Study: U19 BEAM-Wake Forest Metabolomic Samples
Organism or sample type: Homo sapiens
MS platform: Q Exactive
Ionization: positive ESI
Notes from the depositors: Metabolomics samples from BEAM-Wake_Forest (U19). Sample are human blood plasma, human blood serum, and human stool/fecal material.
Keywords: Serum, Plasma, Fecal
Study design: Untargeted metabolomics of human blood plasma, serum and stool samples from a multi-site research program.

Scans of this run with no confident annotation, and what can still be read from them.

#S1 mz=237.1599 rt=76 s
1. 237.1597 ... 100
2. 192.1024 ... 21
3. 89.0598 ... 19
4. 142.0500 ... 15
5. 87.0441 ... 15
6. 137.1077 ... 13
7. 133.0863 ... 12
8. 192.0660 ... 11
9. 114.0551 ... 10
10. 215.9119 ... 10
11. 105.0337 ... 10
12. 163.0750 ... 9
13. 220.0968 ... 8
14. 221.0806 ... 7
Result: Tentative composition C13H21N2O2+. Estimated probability 0.54.
Assigned peaks: m/z 87.0441 C4H7O2+ | m/z 105.0337 C7H5O+ | m/z 114.0551 C5H8NO2+ | m/z 137.1077 C8H13N2+ | m/z 163.0750 C10H11O2+ (C3H10N2 lost) | m/z 192.1024 C11H14NO2+ (C2H7N lost) | m/z 237.1597 C13H21N2O2+ precursor

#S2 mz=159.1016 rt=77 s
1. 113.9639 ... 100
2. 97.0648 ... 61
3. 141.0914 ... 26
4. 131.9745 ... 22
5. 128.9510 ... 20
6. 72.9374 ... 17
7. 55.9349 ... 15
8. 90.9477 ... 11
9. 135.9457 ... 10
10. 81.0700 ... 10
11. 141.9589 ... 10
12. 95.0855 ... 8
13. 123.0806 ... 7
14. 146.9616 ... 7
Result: Ion C8H15O3+, likely [M+H]+ of C8H14O3; structure open. Some main peaks are unassigned, so the spectrum may be mixed.

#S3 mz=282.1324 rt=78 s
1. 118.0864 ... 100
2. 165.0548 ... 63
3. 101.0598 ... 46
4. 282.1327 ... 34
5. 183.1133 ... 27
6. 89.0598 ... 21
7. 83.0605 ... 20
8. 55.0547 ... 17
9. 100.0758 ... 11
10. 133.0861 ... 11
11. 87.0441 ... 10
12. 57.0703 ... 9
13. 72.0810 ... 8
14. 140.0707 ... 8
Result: Ion C14H20NO5+, likely [M+H]+ of C14H19NO5; structure open. Estimated probability 0.71.
Assigned peaks: m/z 55.0547 C4H7+ | m/z 57.0703 C4H9+ | m/z 72.0810 C4H10N+ | m/z 87.0441 C4H7O2+ | m/z 89.0598 C4H9O2+ | m/z 100.0758 C5H10NO+ | m/z 101.0598 C5H9O2+ | m/z 118.0864 C5H12NO2+ | m/z 133.0861 C6H13O3+ | m/z 140.0707 C7H10NO2+ | m/z 165.0548 C9H9O3+ | m/z 282.1327 C14H20NO5+ precursor

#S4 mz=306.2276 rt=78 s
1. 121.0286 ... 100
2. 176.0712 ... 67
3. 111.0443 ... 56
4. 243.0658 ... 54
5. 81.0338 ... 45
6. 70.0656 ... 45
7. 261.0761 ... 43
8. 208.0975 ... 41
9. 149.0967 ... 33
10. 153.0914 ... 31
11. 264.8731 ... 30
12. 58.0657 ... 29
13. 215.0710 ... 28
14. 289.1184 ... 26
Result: Tentative composition C15H32NO5+. Another ion of the same compound would help confirm this. Estimated probability 0.66.
Assigned peaks: m/z 58.0657 C3H8N+ | m/z 70.0656 C4H8N+ | m/z 81.0338 C5H5O+ | m/z 111.0443 C6H7O2+ | m/z 121.0286 C7H5O2+ | m/z 149.0967 C10H13O+ | m/z 153.0914 C9H13O2+

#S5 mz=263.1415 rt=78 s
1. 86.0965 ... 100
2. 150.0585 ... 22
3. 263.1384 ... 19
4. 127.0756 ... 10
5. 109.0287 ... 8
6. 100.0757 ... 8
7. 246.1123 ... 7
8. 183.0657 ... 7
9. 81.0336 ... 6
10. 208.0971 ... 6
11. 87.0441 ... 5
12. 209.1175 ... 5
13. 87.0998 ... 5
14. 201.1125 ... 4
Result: Tentatively Leu-met, CSCCC(NC(=O)C(N)CC(C)C)C(=O)O or a related isomer (C11H22N2O3S, [M+H]+). This scan alone may not settle the call. Estimated probability 0.61.
Assigned peaks: m/z 81.0336 C5H5O+ | m/z 86.0965 C5H12N+ | m/z 87.0441 C4H7O2+ | m/z 100.0757 C5H10NO+ | m/z 109.0287 C6H5O2+ | m/z 127.0756 C7H11O2+ | m/z 150.0585 C5H12NO2S+

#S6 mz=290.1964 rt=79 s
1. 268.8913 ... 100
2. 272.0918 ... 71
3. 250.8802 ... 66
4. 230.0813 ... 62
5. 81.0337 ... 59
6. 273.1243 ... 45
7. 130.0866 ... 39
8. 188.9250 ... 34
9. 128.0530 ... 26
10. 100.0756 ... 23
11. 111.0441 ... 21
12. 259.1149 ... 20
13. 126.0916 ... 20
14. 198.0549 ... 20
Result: Tentative composition C14H28NO5+. This scan alone may not settle the call.

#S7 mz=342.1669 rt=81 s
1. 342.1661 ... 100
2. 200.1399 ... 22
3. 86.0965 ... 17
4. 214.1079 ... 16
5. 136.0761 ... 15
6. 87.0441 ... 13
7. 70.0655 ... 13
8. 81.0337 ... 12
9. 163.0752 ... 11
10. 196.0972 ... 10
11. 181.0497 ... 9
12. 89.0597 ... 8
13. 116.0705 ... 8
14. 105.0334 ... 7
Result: Fragments with one fitting formula: 136.0761 C8H10NO+, 116.0705 C5H10NO2+, 89.0597 C4H9O2+, 87.0441 C4H7O2+, 86.0965 C5H12N+, 81.0337 C5H5O+, 70.0655 C4H8N+. Possible markers: 136.0761 (tyrosine immonium), 89.0597 (polyethylene glycol unit), 86.0965 (leucine or isoleucine immonium).

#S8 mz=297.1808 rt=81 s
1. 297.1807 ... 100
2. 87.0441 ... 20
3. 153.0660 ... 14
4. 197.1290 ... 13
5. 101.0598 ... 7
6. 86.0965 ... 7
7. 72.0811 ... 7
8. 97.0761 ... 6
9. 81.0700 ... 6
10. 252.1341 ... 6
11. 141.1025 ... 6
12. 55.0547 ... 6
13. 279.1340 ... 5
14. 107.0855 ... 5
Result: Tentative composition C15H25N2O4+. Estimated probability 0.63.
Assigned peaks: m/z 55.0547 C4H7+ | m/z 72.0811 C4H10N+ | m/z 81.0700 C6H9+ | m/z 86.0965 C5H12N+ | m/z 87.0441 C4H7O2+ | m/z 97.0761 C5H9N2+ | m/z 101.0598 C5H9O2+ | m/z 107.0855 C8H11+ | m/z 141.1025 C7H13N2O+ | m/z 153.0660 C7H9N2O2+ | m/z 197.1290 C10H17N2O2+ | m/z 297.1807 C15H25N2O4+ precursor

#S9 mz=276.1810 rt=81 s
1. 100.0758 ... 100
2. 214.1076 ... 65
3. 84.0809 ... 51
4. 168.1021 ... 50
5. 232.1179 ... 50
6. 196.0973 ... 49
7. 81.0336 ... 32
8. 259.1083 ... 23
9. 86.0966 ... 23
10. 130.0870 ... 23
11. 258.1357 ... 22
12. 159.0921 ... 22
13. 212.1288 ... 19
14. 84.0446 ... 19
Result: Tentative composition C13H26NO5+. This scan alone may not settle the call. Estimated probability 0.76.
Assigned peaks: m/z 81.0336 C5H5O+ | m/z 84.0446 C4H6NO+ | m/z 84.0809 C5H10N+ | m/z 86.0966 C5H12N+ | m/z 100.0758 C5H10NO+ | m/z 130.0870 C6H12NO2+ | m/z 196.0973 C10H14NO3+ (C3H12O2 lost) | m/z 212.1288 C11H18NO3+ (C2H8O2 lost) | m/z 214.1076 C10H16NO4+ (C3H10O lost) | m/z 232.1179 C10H18NO5+ (C3H8 lost)

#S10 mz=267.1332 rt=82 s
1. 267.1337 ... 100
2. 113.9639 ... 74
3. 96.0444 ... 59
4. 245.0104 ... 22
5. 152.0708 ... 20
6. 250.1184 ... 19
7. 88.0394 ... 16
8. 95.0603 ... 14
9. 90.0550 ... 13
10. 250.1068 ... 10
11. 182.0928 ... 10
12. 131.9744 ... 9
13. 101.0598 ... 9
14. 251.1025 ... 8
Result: Tentative composition C13H19N2O4+. This scan alone may not settle the call. Estimated probability 0.70.
Assigned peaks: m/z 88.0394 C3H6NO2+ | m/z 90.0550 C3H8NO2+ | m/z 95.0603 C5H7N2+ | m/z 96.0444 C5H6NO+ | m/z 101.0598 C5H9O2+ | m/z 152.0708 C8H10NO2+ | m/z 250.1068 C13H16NO4+ (NH3 lost) | m/z 251.1025 C12H15N2O4+ (CH4 lost) | m/z 267.1337 C13H19N2O4+ precursor

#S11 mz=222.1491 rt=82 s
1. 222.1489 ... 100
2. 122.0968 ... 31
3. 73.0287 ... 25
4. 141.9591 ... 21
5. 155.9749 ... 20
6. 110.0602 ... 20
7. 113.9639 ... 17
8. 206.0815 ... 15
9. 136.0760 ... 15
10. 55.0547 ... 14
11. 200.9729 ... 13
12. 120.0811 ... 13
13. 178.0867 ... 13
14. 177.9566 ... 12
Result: Tentative composition C13H20NO2+.

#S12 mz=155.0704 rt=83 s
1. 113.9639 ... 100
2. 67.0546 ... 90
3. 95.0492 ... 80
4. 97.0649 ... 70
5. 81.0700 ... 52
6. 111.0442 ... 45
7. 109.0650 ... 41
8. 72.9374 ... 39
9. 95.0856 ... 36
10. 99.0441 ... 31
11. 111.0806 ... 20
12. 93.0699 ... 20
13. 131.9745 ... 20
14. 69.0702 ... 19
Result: Ion formula C8H11O3+; adduct and structure open. Estimated probability 1.00.
Assigned peaks: m/z 67.0546 C5H7+ (C3H4O3 lost) | m/z 69.0702 C5H9+ (C3H2O3 lost) | m/z 81.0700 C6H9+ (C2H2O3 lost) | m/z 93.0699 C7H9+ (CH2O3 lost) | m/z 95.0492 C6H7O+ (C2H4O2 lost) | m/z 97.0649 C6H9O+ (C2H2O2 lost) | m/z 99.0441 C5H7O2+ (C3H4O lost) | m/z 109.0650 C7H9O+ (CH2O2 lost) | m/z 111.0442 C6H7O2+ (C2H4O lost) | m/z 111.0806 C7H11O+ (CO2 lost)

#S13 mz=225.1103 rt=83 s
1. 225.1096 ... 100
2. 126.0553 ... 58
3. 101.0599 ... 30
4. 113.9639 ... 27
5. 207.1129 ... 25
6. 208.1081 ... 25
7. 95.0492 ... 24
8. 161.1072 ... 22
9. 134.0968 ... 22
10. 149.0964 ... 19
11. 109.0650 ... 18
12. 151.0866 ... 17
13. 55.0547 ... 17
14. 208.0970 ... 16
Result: Ion formula C10H18NaO4+; adduct and structure open. This scan alone may not settle the call.

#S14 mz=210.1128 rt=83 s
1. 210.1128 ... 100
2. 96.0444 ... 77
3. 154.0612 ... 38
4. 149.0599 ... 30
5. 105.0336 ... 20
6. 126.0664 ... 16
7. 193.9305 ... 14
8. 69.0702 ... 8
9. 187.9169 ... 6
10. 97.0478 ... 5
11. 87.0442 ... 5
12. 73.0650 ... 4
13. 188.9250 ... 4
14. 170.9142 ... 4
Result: Tentative composition C11H16NO3+. This scan alone may not settle the call. Estimated probability 0.87.
Assigned peaks: m/z 69.0702 C5H9+ | m/z 73.0650 C4H9O+ | m/z 87.0442 C4H7O2+ | m/z 96.0444 C5H6NO+ | m/z 105.0336 C7H5O+ | m/z 149.0599 C9H9O2+ (C2H7NO lost) | m/z 210.1128 C11H16NO3+ precursor

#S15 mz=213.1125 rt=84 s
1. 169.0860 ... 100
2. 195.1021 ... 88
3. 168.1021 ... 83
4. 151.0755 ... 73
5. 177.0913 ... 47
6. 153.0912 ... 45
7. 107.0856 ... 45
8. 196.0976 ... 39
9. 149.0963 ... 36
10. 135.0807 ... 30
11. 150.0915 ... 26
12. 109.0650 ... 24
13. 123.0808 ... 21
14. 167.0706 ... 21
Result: Neutral losses: H2O to 195.1021, 2 H2O to 177.0913, C2H4O2 to 153.0912, CH2O2 + H2O to 149.0963. Fragments with one fitting formula: 167.0706 C9H11O3+, 153.0912 C9H13O2+, 150.0915 C9H12NO+, 149.0963 C10H13O+, 135.0807 C9H11O+, 123.0808 C8H11O+, 109.0650 C7H9O+, 107.0856 C8H11+.

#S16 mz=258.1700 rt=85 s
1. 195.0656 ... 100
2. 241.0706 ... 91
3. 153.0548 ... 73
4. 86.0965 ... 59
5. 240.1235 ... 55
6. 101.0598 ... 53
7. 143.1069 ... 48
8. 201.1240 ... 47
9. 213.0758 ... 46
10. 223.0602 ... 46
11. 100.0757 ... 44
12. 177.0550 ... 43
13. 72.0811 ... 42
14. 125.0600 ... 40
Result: Tentative composition C13H24NO4+. Estimated probability 0.59.
Assigned peaks: m/z 72.0811 C4H10N+ | m/z 86.0965 C5H12N+ | m/z 100.0757 C5H10NO+ | m/z 101.0598 C5H9O2+ | m/z 125.0600 C7H9O2+ | m/z 143.1069 C8H15O2+

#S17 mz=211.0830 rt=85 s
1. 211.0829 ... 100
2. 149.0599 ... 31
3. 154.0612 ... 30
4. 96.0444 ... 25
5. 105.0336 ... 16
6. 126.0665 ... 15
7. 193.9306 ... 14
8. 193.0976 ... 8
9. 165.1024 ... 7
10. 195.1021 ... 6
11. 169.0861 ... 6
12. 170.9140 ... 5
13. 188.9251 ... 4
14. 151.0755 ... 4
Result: Ion C8H11N4O3+, likely [M+H]+ of C8H10N4O3; structure open.

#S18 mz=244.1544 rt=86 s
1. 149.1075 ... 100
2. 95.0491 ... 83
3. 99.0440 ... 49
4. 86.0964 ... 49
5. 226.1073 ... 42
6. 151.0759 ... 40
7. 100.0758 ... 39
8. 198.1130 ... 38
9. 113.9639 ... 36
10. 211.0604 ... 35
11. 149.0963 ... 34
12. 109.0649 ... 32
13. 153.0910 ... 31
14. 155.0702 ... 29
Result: Tentative composition C12H22NO4+. Estimated probability 0.88.
Assigned peaks: m/z 95.0491 C6H7O+ | m/z 99.0440 C5H7O2+ | m/z 109.0649 C7H9O+ | m/z 149.0963 C10H13O+ (C2H9NO3 lost) | m/z 151.0759 C9H11O2+ (C3H11NO2 lost) | m/z 153.0910 C9H13O2+ (C3H9NO2 lost) | m/z 155.0702 C8H11O3+ (C4H11NO lost) | m/z 198.1130 C10H16NO3+ (C2H6O lost)

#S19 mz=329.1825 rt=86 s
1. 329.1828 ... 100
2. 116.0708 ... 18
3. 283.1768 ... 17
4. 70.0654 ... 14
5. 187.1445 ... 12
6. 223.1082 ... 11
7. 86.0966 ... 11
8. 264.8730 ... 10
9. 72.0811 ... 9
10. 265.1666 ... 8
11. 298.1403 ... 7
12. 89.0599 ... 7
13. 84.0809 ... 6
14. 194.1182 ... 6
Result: Tentative composition C14H25N4O5+. This scan alone may not settle the call. Estimated probability 0.75.
Assigned peaks: m/z 70.0654 C4H8N+ | m/z 72.0811 C4H10N+ | m/z 84.0809 C5H10N+ | m/z 86.0966 C5H12N+ | m/z 89.0599 C4H9O2+ | m/z 116.0708 C5H10NO2+ | m/z 187.1445 C9H19N2O2+ | m/z 194.1182 C11H16NO2+ | m/z 223.1082 C11H15N2O3+ | m/z 265.1666 C13H21N4O2+ (CH2O2 + H2O lost) | m/z 283.1768 C13H23N4O3+ (CH2O2 lost) | m/z 298.1403 C13H20N3O5+ (CH5N lost) | m/z 329.1828 C14H25N4O5+ precursor

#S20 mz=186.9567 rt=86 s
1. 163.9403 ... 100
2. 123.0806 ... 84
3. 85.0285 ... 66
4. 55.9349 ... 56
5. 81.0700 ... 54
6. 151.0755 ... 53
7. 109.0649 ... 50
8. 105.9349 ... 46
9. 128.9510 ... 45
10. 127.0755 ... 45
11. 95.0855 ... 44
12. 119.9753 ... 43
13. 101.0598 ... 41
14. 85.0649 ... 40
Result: Probably not a sample metabolite as such: iron adduct ion, FeC4H5NO4+. Estimated probability 0.88.

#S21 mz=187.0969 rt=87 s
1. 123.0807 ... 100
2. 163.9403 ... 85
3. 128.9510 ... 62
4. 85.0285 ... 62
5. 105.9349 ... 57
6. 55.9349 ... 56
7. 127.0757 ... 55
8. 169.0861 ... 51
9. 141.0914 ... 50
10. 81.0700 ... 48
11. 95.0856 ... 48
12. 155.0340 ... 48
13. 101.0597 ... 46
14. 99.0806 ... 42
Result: Ion C9H15O4+, likely [M+H]+ of C9H14O4; structure open. Estimated probability 0.78.
Assigned peaks: m/z 81.0700 C6H9+ | m/z 85.0285 C4H5O2+ | m/z 95.0856 C7H11+ (C2H4O4 lost) | m/z 99.0806 C6H11O+ (C3H4O3 lost) | m/z 101.0597 C5H9O2+ (C4H6O2 lost) | m/z 123.0807 C8H11O+ (CH2O2 + H2O lost) | m/z 127.0757 C7H11O2+ (C2H4O2 lost) | m/z 141.0914 C8H13O2+ (CH2O2 lost) | m/z 169.0861 C9H13O3+ (H2O lost)

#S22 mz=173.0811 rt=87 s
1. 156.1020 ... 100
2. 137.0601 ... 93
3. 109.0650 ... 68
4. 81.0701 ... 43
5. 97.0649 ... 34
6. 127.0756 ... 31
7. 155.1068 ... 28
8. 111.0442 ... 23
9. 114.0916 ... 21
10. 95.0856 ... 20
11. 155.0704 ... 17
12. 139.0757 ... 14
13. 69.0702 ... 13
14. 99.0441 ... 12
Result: Ion C8H13O4+, likely [M+H]+ of C8H12O4; structure open. Estimated probability 0.80.
Assigned peaks: m/z 69.0702 C5H9+ | m/z 81.0701 C6H9+ (C2H4O4 lost) | m/z 95.0856 C7H11+ (CH2O4 lost) | m/z 97.0649 C6H9O+ (C2H4O3 lost) | m/z 99.0441 C5H7O2+ (C3H6O2 lost) | m/z 109.0650 C7H9O+ (CH2O2 + H2O lost) | m/z 111.0442 C6H7O2+ (C2H6O2 lost) | m/z 127.0756 C7H11O2+ (CH2O2 lost) | m/z 137.0601 C8H9O2+ (2 H2O lost) | m/z 155.0704 C8H11O3+ (H2O lost)

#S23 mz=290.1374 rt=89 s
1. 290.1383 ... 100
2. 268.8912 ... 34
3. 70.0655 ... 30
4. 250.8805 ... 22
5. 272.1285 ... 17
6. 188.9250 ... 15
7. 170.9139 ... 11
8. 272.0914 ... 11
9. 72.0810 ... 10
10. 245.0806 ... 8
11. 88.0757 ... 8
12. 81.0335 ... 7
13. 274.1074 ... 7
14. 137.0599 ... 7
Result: Tentative composition C16H20NO4+. This scan alone may not settle the call. Estimated probability 0.79.
Assigned peaks: m/z 70.0655 C4H8N+ | m/z 72.0810 C4H10N+ | m/z 81.0335 C5H5O+ | m/z 88.0757 C4H10NO+ | m/z 137.0599 C8H9O2+ | m/z 245.0806 C14H13O4+ (C2H7N lost) | m/z 272.1285 C16H18NO3+ (H2O lost) | m/z 274.1074 C15H16NO4+ (CH4 lost) | m/z 290.1383 C16H20NO4+ precursor

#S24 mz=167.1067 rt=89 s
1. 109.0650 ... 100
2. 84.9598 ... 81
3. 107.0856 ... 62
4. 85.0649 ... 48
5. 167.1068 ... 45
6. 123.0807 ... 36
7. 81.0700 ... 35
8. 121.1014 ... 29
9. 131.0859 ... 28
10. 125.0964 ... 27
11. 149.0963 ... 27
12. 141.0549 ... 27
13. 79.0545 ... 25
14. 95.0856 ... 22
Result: Neutral losses: 2 H2O to 131.0859, C2H2O to 125.0964, CH2O2 to 121.1014, C2H4O2 to 107.0856. Fragments with one fitting formula: 149.0963 C10H13O+, 125.0964 C8H13O+, 123.0807 C8H11O+, 121.1014 C9H13+, 109.0650 C7H9O+, 107.0856 C8H11+, 95.0856 C7H11+, 85.0649 C5H9O+, 81.0700 C6H9+, 79.0545 C6H7+.

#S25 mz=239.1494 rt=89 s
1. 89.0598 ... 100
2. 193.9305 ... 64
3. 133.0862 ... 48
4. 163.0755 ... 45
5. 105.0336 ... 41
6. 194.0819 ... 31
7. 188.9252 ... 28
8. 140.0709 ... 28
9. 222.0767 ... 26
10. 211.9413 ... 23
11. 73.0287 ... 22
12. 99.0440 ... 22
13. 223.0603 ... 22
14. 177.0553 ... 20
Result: Fragments with one fitting formula: 140.0709 C7H10NO2+, 133.0862 C6H13O3+, 89.0598 C4H9O2+. Possible markers: 133.0862 (polyethylene glycol unit), 89.0598 (polyethylene glycol unit).

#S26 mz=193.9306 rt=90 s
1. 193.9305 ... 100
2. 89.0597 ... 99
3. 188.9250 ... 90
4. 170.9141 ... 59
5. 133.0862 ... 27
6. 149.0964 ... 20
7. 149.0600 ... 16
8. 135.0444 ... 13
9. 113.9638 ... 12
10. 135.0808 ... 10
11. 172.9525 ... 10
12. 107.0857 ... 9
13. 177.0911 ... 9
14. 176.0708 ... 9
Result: Neutral losses: HPO3 to 113.9638.

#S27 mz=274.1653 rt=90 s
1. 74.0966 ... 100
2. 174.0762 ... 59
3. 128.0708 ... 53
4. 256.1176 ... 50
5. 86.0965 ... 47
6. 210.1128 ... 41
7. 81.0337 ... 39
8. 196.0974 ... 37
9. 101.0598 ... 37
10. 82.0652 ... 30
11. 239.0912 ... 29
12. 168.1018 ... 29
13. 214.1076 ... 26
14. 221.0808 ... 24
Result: Tentative composition C13H24NO5+. Estimated probability 0.66.
Assigned peaks: m/z 74.0966 C4H12N+ | m/z 81.0337 C5H5O+ | m/z 82.0652 C5H8N+ | m/z 86.0965 C5H12N+ | m/z 101.0598 C5H9O2+ | m/z 128.0708 C6H10NO2+ | m/z 168.1018 C9H14NO2+ | m/z 174.0762 C7H12NO4+ | m/z 196.0974 C10H14NO3+ (C3H10O2 lost) | m/z 210.1128 C11H16NO3+ (C2H8O2 lost) | m/z 214.1076 C10H16NO4+ (C3H8O lost)

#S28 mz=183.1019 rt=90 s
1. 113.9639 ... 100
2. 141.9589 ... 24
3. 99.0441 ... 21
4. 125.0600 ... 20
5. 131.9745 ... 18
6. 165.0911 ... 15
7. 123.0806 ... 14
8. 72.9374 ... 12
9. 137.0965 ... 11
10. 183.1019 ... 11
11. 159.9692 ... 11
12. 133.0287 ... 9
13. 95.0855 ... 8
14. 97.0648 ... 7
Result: Ion C10H15O3+, likely [M+H]+ of C10H14O3; structure open. Some main peaks are unassigned, so the spectrum may be mixed.

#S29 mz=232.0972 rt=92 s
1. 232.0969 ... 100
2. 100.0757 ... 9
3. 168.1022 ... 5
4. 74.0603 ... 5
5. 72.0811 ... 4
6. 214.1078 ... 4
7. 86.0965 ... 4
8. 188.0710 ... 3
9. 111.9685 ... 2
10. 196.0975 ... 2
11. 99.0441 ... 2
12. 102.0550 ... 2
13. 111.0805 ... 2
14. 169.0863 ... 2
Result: Tentative composition C13H14NO3+. This scan alone may not settle the call. Estimated probability 0.74.
Assigned peaks: m/z 74.0603 C3H8NO+ | m/z 99.0441 C5H7O2+ | m/z 100.0757 C5H10NO+ | m/z 102.0550 C4H8NO2+ | m/z 111.0805 C7H11O+ | m/z 188.0710 C11H10NO2+ (C2H4O lost) | m/z 232.0969 C13H14NO3+ precursor
